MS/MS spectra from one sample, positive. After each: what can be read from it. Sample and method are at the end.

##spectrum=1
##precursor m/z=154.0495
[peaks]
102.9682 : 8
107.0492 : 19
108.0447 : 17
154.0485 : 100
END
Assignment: Ion C7H8NO3+, likely [M+H]+ of C7H7NO3; structure open. tR 0.8 min.

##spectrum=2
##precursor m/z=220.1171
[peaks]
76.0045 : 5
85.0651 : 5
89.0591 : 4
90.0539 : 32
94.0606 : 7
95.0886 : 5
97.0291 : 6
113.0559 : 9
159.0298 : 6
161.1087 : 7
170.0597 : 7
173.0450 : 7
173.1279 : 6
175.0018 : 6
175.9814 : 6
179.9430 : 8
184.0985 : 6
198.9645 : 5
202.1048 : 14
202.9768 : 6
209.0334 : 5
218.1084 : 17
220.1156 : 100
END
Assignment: Neutral losses: H2O to 202.1048. Small ions: 90.0539 C3H8NO2+, 89.0591 C4H9O2+, 85.0651 C5H9O+. Formula: undetermined. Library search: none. tR 0.9 min.

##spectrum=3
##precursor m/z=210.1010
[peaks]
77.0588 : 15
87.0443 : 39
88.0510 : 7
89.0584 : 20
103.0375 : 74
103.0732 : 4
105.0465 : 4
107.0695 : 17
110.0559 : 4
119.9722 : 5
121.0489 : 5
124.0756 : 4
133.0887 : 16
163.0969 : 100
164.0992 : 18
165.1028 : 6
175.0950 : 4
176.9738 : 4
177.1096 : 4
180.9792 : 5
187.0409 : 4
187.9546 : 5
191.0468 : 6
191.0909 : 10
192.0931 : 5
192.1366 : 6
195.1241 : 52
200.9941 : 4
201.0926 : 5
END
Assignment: Small ions: 89.0584 C4H9O2+, 87.0443 C4H7O2+, 77.0588 C3H9O2+. Formula: undetermined. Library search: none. tR 0.9 min.

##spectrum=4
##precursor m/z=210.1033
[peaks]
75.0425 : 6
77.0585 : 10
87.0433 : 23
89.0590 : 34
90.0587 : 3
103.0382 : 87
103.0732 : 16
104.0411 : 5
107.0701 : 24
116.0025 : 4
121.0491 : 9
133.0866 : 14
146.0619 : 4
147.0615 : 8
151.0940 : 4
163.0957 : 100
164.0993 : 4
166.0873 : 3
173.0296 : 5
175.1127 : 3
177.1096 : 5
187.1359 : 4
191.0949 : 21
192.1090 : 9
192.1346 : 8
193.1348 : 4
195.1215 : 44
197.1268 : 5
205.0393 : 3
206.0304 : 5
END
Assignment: Formula: undetermined. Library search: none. tR 1.0 min.

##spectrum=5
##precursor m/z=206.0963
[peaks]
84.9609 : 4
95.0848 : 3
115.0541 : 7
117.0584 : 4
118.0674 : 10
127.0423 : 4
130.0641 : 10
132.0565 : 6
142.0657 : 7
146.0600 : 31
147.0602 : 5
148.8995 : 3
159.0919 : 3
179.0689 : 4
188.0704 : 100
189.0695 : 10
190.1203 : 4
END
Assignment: Small ions: 142.0657 C10H8N+. Formula: undetermined. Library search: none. tR 1.5 min.

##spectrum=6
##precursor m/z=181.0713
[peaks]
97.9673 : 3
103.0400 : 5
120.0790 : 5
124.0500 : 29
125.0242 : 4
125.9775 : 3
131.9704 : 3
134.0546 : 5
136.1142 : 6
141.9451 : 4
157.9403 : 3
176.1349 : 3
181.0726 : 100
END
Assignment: Ion formula probably C7H9N4O2+. A better scan would help confirm this. tR 1.6 min.

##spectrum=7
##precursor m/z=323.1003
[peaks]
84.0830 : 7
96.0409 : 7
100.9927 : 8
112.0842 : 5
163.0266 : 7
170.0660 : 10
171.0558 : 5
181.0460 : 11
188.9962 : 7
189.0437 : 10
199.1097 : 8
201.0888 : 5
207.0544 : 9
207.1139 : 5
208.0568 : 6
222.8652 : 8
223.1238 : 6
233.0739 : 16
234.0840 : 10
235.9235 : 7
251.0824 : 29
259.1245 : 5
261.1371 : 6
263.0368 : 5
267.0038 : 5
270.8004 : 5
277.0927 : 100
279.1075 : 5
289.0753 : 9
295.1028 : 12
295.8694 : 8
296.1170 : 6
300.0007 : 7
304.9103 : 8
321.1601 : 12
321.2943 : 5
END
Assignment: Ion formula probably C16H16N2NaO4+. tR 1.8 min.
Annotated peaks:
295.1028 C15H16N2NaO3+ (CO lost)
277.0927 C15H14N2NaO2+ (CH2O2 lost)
208.0568 C8H11NNaO4+ (C8H5N lost)
207.0544 C13H7N2O+ (C3H9NaO3 lost)
181.0460 C7H10NaO4+ (C9H6N2 lost)
171.0558 C10H7N2O+ (C6H9NaO3 lost)
96.0409 C3H7NNaO+

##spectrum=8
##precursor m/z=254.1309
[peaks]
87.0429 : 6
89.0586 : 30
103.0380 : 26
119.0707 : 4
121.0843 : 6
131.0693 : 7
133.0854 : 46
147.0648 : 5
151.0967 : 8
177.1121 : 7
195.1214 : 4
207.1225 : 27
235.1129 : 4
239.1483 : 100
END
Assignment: Formula: undetermined. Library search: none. tR 1.8 min.

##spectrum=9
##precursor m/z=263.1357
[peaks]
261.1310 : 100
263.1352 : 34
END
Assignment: Ion formula probably C12H20N2NaO3+. Another ion of the same compound would help confirm this. tR 1.8 min.

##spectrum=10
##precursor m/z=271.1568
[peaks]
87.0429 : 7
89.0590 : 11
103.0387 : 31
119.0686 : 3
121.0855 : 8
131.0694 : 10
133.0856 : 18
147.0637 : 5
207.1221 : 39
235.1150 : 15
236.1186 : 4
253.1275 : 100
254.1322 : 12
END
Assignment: Small ions: 121.0855 C5H13O3+. Formula: undetermined. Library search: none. tR 1.9 min.

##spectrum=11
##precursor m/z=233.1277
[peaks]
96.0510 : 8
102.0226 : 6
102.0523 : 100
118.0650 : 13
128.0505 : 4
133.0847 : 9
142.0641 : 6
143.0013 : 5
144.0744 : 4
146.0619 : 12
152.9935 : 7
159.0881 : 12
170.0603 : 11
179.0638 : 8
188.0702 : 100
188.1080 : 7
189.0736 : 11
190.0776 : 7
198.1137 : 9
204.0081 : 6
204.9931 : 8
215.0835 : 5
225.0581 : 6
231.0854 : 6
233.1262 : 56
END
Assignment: Composition C13H17N2O2+; not identified further. A better scan would help confirm this. tR 1.9 min.

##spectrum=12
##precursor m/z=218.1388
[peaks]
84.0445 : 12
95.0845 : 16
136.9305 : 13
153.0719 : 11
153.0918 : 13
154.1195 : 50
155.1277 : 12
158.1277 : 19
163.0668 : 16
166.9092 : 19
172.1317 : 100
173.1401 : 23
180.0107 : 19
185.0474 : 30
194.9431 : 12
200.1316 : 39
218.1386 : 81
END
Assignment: Composition C10H20NO4+; not identified further. tR 1.9 min.

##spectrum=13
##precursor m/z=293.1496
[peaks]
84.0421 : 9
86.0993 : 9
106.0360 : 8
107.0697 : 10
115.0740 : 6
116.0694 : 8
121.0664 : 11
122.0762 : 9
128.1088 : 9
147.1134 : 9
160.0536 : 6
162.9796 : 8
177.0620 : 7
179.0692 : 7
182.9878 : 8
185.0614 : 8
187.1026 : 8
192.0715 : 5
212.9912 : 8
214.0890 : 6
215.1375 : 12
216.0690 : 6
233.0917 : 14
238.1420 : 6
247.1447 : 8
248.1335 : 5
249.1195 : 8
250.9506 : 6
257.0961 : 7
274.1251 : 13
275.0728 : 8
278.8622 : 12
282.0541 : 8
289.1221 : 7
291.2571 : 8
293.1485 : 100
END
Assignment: Ion formula probably C15H21N2O4+. tR 2.0 min.

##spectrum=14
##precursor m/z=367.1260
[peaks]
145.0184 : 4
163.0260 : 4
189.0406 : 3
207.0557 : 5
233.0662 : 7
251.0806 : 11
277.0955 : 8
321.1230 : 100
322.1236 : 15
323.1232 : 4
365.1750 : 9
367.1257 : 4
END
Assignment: Ion C20H19N2O5+, likely [M+H]+ of C20H18N2O5; structure open. A better scan would help confirm this. tR 2.1 min.
Annotated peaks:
367.1257 precursor
321.1230 C19H17N2O3+ (CH2O2 lost)
277.0955 C17H13N2O2+ (C3H6O3 lost)
251.0806 C15H11N2O2+ (C5H8O3 lost)
207.0557 C13H7N2O+ (C7H12O4 lost)

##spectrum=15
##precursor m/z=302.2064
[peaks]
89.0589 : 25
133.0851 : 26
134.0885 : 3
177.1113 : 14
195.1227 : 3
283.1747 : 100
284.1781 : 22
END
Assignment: Likely magnesium adduct ion: MgC16H31O2Na+. tR 2.2 min.

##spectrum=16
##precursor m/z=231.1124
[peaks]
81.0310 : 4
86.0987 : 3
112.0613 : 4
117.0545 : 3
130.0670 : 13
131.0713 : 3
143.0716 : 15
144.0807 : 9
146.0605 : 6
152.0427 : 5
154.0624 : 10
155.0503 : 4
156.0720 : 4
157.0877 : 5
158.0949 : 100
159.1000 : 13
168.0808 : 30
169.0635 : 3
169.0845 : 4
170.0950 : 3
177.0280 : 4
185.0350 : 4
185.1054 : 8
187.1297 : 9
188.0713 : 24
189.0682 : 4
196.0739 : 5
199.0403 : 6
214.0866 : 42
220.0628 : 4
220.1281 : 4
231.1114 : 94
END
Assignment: Composition C13H15N2O2+; not identified further. A better scan would help confirm this. tR 2.2 min.

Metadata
Source: Homo sapiens
Acquired on: maXis
Study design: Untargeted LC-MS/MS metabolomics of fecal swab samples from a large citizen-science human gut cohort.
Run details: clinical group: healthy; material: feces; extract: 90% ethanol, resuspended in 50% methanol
Data set: AmericanGut3K dataset
